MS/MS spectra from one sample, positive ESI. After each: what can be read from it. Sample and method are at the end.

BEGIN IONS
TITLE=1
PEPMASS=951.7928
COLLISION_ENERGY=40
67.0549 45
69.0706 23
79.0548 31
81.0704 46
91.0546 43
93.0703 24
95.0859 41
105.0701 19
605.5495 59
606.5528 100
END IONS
By mass alone: 105.0701 C8H9+, 95.0859 C7H11+, 93.0703 C7H9+, 91.0546 C7H7+, 81.0704 C6H9+, 79.0548 C6H7+, 69.0706 C5H9+, 67.0549 C5H7+. Often a marker: 91.0546 (benzyl or tropylium); isomers are possible. The spectrum may be mixed. Observed at 970 s.

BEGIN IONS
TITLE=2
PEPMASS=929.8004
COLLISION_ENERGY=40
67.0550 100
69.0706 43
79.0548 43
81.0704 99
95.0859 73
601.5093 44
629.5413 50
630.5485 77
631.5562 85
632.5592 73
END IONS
By mass alone: 95.0859 C7H11+, 81.0704 C6H9+, 79.0548 C6H7+, 69.0706 C5H9+, 67.0550 C5H7+. The spectrum may be mixed. Observed at 970 s.

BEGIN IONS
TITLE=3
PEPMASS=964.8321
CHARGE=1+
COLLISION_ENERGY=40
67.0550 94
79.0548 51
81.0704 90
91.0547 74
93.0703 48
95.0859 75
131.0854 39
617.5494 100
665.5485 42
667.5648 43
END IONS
Tentative composition C62H110NO6+. Observed at 970 s.
Annotated peaks: m/z 67.0550 C5H7+ | m/z 79.0548 C6H7+ | m/z 81.0704 C6H9+ | m/z 91.0547 C7H7+ | m/z 93.0703 C7H9+ | m/z 95.0859 C7H11+ | m/z 131.0854 C10H11+ | m/z 617.5494 C40H73O4+ | m/z 665.5485 C44H73O4+ | m/z 667.5648 C44H75O4+

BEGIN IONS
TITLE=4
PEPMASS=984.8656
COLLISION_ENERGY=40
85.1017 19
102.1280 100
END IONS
By mass alone: 102.1280 C6H16N+, 85.1017 C6H13+. The spectrum may be mixed. Observed at 970 s.

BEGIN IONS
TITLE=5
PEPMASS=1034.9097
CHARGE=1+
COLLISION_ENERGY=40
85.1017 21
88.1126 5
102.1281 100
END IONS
Tentative composition C67H120NO6+. Observed at 971 s.
Annotated peaks: m/z 85.1017 C6H13+

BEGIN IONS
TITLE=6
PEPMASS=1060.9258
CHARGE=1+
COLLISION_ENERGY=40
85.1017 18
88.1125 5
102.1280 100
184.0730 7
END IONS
Tentative composition C69H122NO6+. This spectrum alone may not be enough to confirm it. Observed at 972 s.
Annotated peaks: m/z 85.1017 C6H13+

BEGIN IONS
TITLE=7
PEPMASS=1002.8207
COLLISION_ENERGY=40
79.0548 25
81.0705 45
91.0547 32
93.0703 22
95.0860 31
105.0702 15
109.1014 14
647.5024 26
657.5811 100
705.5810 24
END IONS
By mass alone: 109.1014 C8H13+, 105.0702 C8H9+, 95.0860 C7H11+, 93.0703 C7H9+, 91.0547 C7H7+, 81.0705 C6H9+, 79.0548 C6H7+. Often a marker: 91.0547 (benzyl or tropylium); isomers are possible. The spectrum may be mixed. Observed at 972 s.

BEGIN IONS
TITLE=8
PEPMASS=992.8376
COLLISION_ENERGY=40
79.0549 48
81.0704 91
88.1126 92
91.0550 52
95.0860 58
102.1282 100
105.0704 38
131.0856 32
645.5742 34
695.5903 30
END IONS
By mass alone: 131.0856 C10H11+, 105.0704 C8H9+, 102.1282 C6H16N+, 95.0860 C7H11+, 91.0550 C7H7+, 88.1126 C5H14N+, 81.0704 C6H9+, 79.0549 C6H7+. Often a marker: 91.0550 (benzyl or tropylium); isomers are possible. The spectrum may be mixed. Observed at 972 s.

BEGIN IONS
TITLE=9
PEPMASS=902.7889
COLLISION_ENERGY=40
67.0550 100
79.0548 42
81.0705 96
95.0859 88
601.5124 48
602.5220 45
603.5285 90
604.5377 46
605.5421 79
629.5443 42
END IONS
By mass alone: 95.0859 C7H11+, 81.0705 C6H9+, 79.0548 C6H7+, 67.0550 C5H7+. The spectrum may be mixed. Observed at 972 s.

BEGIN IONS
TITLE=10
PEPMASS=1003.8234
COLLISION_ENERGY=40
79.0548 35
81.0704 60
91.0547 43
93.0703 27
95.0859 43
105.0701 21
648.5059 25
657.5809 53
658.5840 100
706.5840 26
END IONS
By mass alone: 105.0701 C8H9+, 95.0859 C7H11+, 93.0703 C7H9+, 91.0547 C7H7+, 81.0704 C6H9+, 79.0548 C6H7+. Often a marker: 91.0547 (benzyl or tropylium); isomers are possible. The spectrum may be mixed. Observed at 972 s.

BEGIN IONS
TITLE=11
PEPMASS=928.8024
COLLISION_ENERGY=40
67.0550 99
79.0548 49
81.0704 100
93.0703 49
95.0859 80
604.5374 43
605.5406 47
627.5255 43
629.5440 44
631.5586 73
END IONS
By mass alone: 95.0859 C7H11+, 93.0703 C7H9+, 81.0704 C6H9+, 79.0548 C6H7+, 67.0550 C5H7+. The spectrum may be mixed. Observed at 972 s.

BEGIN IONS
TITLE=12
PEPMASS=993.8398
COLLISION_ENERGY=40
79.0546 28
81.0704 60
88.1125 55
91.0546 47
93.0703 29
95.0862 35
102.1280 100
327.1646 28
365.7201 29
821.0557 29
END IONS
By mass alone: 102.1280 C6H16N+, 95.0862 C7H11+, 93.0703 C7H9+, 91.0546 C7H7+, 88.1125 C5H14N+, 81.0704 C6H9+, 79.0546 C6H7+. Often a marker: 91.0546 (benzyl or tropylium); isomers are possible. The spectrum may be mixed. Observed at 972 s.

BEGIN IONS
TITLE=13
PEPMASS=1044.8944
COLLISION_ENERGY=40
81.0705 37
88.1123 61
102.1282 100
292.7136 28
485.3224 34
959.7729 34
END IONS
Tentative composition C68H118NO6+. This scan alone may not settle the call. Observed at 974 s.
Annotated peaks: m/z 81.0705 C6H9+ | m/z 485.3224 C37H41+

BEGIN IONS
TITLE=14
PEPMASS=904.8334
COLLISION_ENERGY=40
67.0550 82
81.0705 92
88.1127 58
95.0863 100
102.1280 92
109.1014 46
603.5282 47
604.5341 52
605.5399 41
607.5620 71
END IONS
Tentative composition C57H110NO6+. Observed at 974 s.
Annotated peaks: m/z 67.0550 C5H7+ | m/z 81.0705 C6H9+ | m/z 95.0863 C7H11+ | m/z 109.1014 C8H13+ | m/z 604.5341 C38H70NO4+ | m/z 605.5399 C38H71NO4+•

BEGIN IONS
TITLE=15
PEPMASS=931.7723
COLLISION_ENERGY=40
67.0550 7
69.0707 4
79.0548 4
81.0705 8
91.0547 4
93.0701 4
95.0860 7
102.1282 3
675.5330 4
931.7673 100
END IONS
By mass alone: 102.1282 C6H16N+, 95.0860 C7H11+, 93.0701 C7H9+, 91.0547 C7H7+, 81.0705 C6H9+, 79.0548 C6H7+, 69.0707 C5H9+, 67.0550 C5H7+. Often a marker: 91.0547 (benzyl or tropylium); isomers are possible. Observed at 974 s.

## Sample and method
Species: Mus musculus
MS platform: Thermo Q Exactive Plus Orbitrap
This injection: material: heart; genotype: Fgf21 floxed control (wild type); time: 3 days post-surgery; treatment: sham surgery (control); method: positive ion mode, reversed phase C18; surgery: Sham
Data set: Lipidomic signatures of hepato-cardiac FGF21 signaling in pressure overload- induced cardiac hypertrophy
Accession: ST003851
